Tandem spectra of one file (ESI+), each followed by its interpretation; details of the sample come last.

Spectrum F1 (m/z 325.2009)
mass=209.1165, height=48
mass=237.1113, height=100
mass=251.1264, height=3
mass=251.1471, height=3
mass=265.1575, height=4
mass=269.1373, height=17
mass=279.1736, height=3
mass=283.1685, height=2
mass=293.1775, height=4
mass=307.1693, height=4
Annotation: Likely formula C18H28O5 ([M+H]+, ion C18H29O5+). This scan alone may not settle the call. It comes off at 547 s.
Assigned peaks: m/z 209.1165 C12H17O3+; m/z 237.1113 C13H17O4+ (C5H12O lost); m/z 269.1373 C14H21O5+ (C4H8 lost)

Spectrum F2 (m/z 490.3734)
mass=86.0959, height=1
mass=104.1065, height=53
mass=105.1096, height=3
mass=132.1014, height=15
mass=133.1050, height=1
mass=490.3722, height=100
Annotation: Likely LDGCC 16:0, CCCCCCCCCCCCCCCC(=O)OCC(O)COC(OCC[N+](C)(C)C)C(=O)[O-] or a close isomer (C26H51NO7, [M+H]+). It comes off at 552 s.
Assigned peaks: m/z 104.1065 C5H14NO+; m/z 132.1014 C6H14NO2+; m/z 490.3722 C26H52NO7+ precursor
Possible structures for C26H51NO7 [M+H]+ (probability): LDGCC 16:0, CCCCCCCCCCCCCCCC(=O)OCC(O)COC(OCC[N+](C)(C)C)C(=O)[O-] (0.84); not listed (0.16)

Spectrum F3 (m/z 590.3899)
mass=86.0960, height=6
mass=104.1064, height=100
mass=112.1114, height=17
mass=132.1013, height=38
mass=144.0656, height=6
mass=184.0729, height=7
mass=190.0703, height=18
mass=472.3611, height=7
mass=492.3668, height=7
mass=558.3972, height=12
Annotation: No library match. No formula scored well. By mass alone: 132.1013 C6H14NO2+, 112.1114 C7H14N+, 104.1064 C5H14NO+, 86.0960 C5H12N+. It comes off at 556 s.

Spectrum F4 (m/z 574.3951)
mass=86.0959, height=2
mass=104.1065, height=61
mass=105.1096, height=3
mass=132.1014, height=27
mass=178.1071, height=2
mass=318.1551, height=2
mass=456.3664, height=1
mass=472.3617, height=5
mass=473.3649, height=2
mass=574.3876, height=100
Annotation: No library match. Tentative formulas, best first: C30H56NO9+ (score 0.69, explains 77%). Under C30H56NO9+: main product ions: 472.3617 C26H50NO6+, 132.1014 C6H14NO2+, 104.1065 C5H14NO+. It comes off at 560 s.

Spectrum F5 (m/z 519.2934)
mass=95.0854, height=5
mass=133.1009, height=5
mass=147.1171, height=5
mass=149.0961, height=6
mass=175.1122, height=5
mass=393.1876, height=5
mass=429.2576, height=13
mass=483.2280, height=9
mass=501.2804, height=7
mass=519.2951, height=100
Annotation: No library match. No formula scored well. Losses from the precursor: H2O to 501.2804. By mass alone: 133.1009 C10H13+, 95.0854 C7H11+. It comes off at 564 s.

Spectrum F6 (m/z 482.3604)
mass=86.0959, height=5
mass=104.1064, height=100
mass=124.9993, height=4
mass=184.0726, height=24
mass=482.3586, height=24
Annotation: Probably LPC O-16:0, C24H52NO6P, as [M+H]+. It comes off at 570 s.
Assigned peaks: m/z 86.0959 C5H12N+; m/z 104.1064 C5H14NO+; m/z 124.9993 C2H6O4P+; m/z 184.0726 C5H15NO4P+; m/z 482.3586 C24H53NO6P+ precursor

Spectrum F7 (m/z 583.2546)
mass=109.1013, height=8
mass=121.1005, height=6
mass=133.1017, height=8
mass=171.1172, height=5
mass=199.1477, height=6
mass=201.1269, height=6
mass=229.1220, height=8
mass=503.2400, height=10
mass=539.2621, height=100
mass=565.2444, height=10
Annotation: Best ion formula, uncertain: C33H35N4O6+. This scan alone may not settle the call. It comes off at 580 s.
Assigned peaks: m/z 109.1013 C8H13+; m/z 121.1005 C9H13+; m/z 199.1477 C15H19+; m/z 201.1269 C14H17O+; m/z 229.1220 C15H17O2+; m/z 539.2621 C32H35N4O4+ (CO2 lost)

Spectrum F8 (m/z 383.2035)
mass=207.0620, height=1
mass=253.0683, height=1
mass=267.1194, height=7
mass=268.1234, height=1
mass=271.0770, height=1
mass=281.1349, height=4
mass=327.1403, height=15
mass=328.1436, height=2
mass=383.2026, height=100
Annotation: [M+Na]+ of C18H32O7, probably Tributyl citrate, CCCCOC(=O)CC(O)(CC(=O)OCCCC)C(=O)OCCCC. It comes off at 583 s.
Assigned peaks: m/z 267.1194 C12H20NaO5+; m/z 271.0770 C10H16NaO7+; m/z 281.1349 C13H22NaO5+; m/z 327.1403 C14H24NaO7+ (C4H8 lost); m/z 383.2026 C18H32NaO7+ precursor
Possible structures for C18H32O7 [M+Na]+ (probability): Tributyl citrate, CCCCOC(=O)CC(O)(CC(=O)OCCCC)C(=O)OCCCC (0.86); tris(2-methylpropyl) 2-hydroxypropane-1,2,3-tricarboxylate, CC(C)COC(=O)CC(O)(CC(=O)OCC(C)C)C(=O)OCC(C)C (0.06); not listed (0.08)

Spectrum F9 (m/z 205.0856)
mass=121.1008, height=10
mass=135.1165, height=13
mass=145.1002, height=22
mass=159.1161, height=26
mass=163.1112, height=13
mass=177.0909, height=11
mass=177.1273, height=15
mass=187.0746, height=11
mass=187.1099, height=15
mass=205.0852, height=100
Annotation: Best ion formula, uncertain: C12H13O3+. It comes off at 583 s.
Assigned peaks: m/z 121.1008 C9H13+ (C3O3 lost); m/z 177.0909 C11H13O2+ (CO lost); m/z 187.0746 C12H11O2+ (H2O lost); m/z 205.0852 C12H13O3+ precursor

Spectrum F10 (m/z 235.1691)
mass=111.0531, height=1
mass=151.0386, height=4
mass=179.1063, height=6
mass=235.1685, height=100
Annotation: Likely formula C15H22O2 ([M+H]+, ion C15H23O2+). It comes off at 592 s.
Assigned peaks: m/z 179.1063 C11H15O2+ (C4H8 lost); m/z 235.1685 C15H23O2+ precursor

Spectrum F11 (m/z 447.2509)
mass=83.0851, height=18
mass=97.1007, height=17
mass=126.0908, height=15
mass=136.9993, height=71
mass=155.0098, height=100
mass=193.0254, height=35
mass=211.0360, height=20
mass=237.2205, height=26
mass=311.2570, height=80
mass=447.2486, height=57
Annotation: Best ion formula, uncertain: C22H40O7P+. It comes off at 599 s.
Assigned peaks: m/z 83.0851 C6H11+; m/z 97.1007 C7H13+; m/z 136.9993 C3H6O4P+; m/z 155.0098 C3H8O5P+; m/z 193.0254 C6H10O5P+; m/z 211.0360 C6H12O6P+; m/z 237.2205 C16H29O+; m/z 311.2570 C19H35O3+; m/z 447.2486 C22H40O7P+ precursor

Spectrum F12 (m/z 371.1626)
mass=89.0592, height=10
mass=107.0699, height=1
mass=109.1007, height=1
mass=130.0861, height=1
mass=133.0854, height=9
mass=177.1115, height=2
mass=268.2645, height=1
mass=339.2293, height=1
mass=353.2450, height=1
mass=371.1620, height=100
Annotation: Reads as siloxane background ion. This scan alone may not settle the call. It comes off at 625 s.

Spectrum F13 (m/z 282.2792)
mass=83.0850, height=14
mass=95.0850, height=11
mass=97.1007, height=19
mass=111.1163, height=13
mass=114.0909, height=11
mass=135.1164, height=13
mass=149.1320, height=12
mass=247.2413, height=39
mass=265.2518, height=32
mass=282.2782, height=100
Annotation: A weak lead: FA 18:1 amide, C18H35NO, [M+H]+. It comes off at 634 s.
Assigned peaks: m/z 83.0850 C6H11+; m/z 95.0850 C7H11+; m/z 97.1007 C7H13+; m/z 111.1163 C8H15+; m/z 114.0909 C6H12NO+; m/z 135.1164 C10H15+; m/z 149.1320 C11H17+; m/z 247.2413 C18H31+ (H2O + NH3 lost); m/z 265.2518 C18H33O+ (NH3 lost); m/z 282.2782 C18H36NO+ precursor

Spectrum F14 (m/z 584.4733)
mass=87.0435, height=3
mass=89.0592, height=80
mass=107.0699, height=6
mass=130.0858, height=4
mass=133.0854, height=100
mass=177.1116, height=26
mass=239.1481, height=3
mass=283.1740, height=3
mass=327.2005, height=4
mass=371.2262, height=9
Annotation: [M+NH4]+ of C30H62O9; a weak lead is CCCCCCCCCCCCCCOCCOCCOCCOCCOCCOCCOCCOCCO or something close to it. Likely class: Organooxygen compounds. It comes off at 635 s.
Assigned peaks: m/z 89.0592 C4H9O2+; m/z 107.0699 C4H11O3+; m/z 133.0854 C6H13O3+; m/z 177.1116 C8H17O4+; m/z 371.2262 C16H35O9+
Possible structures for C30H62O9 [M+NH4]+ (probability): CCCCCCCCCCCCCCOCCOCCOCCOCCOCCOCCOCCOCCO (0.60); not listed (0.40)

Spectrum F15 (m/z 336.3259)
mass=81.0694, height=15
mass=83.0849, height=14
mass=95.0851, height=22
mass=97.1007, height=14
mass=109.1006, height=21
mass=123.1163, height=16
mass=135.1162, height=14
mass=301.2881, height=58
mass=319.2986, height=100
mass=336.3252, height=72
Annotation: The ion is C22H42NO+. It comes off at 665 s.
Assigned peaks: m/z 81.0694 C6H9+; m/z 83.0849 C6H11+; m/z 95.0851 C7H11+; m/z 97.1007 C7H13+; m/z 109.1006 C8H13+; m/z 123.1163 C9H15+; m/z 135.1162 C10H15+; m/z 301.2881 C22H37+ (H2O + NH3 lost); m/z 319.2986 C22H39O+ (NH3 lost); m/z 336.3252 C22H42NO+ precursor

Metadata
Source given for the study: environmental samples
Instrument: LTQ Orbitrap Elite
This injection: extract: PPL solid-phase extraction; latitude and longitude as deposited: 32.63 N, 117.14 W; material: seawater or river water; method: LC-MS/MS positive mode, LTQ Orbitrap Elite; setting: surf zone
Title: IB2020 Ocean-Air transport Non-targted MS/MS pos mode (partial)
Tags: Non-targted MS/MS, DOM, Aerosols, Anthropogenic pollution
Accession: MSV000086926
